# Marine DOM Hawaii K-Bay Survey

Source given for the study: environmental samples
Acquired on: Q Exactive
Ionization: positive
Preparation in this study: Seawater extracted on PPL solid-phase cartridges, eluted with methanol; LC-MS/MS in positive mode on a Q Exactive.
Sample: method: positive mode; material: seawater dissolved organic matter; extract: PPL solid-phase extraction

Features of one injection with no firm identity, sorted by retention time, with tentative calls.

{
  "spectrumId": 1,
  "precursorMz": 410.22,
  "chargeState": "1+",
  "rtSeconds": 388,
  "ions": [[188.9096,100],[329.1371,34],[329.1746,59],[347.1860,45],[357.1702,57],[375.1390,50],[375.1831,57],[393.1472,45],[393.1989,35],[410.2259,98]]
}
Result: No formula scored well. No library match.

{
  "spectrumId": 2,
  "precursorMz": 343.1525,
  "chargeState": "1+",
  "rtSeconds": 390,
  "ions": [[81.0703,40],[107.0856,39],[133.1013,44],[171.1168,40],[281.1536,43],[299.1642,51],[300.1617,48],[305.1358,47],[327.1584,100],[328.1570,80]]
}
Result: Low-mass fragments fit 171.1168 C13H15+, 133.1013 C10H13+, 107.0856 C8H11+, 81.0703 C6H9+. No formula scored well. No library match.

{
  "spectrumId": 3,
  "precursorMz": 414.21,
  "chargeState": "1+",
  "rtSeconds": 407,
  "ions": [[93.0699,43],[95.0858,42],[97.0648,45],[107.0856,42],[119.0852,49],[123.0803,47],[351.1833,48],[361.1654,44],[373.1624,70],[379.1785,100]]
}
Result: Low-mass fragments fit 119.0852 C9H11+, 107.0856 C8H11+, 95.0858 C7H11+, 93.0699 C7H9+. No formula scored well. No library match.

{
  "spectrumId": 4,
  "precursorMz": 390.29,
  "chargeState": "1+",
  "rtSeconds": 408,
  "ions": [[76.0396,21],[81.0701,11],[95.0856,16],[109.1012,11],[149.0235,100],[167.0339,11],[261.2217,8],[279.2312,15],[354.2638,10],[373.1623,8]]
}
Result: Low-mass fragments fit 109.1012 C8H13+, 95.0856 C7H11+, 81.0701 C6H9+, 76.0396 C2H6NO2+. No formula scored well. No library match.

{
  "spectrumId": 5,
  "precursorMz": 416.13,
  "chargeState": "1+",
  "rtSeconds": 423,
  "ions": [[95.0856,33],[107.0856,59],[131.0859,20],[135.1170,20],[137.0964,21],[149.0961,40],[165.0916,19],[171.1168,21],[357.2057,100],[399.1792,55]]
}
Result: Low-mass fragments fit 171.1168 C13H15+, 137.0964 C9H13O+, 135.1170 C10H15+, 131.0859 C10H11+, 107.0856 C8H11+, 95.0856 C7H11+. No formula scored well. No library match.

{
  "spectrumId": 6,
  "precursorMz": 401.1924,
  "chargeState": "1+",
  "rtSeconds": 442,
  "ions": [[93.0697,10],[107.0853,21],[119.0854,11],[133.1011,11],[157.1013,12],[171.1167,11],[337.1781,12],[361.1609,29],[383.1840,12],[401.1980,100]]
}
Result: Low-mass fragments fit 171.1167 C13H15+, 157.1013 C12H13+, 133.1011 C10H13+, 119.0854 C9H11+, 107.0853 C8H11+, 93.0697 C7H9+. No formula scored well. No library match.

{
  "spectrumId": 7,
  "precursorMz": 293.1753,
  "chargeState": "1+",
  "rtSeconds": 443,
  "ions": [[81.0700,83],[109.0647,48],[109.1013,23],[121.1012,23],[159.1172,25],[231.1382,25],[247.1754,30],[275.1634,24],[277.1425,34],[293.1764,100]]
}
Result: Low-mass fragments fit 159.1172 C12H15+, 121.1012 C9H13+, 109.1013 C8H13+, 81.0700 C6H9+. No formula scored well. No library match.

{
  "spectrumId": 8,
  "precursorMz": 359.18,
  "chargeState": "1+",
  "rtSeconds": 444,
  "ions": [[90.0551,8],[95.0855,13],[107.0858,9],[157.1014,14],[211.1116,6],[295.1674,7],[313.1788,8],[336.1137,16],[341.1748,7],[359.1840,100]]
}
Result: Low-mass fragments fit 157.1014 C12H13+, 107.0858 C8H11+, 95.0855 C7H11+, 90.0551 C3H8NO2+. No formula scored well. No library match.
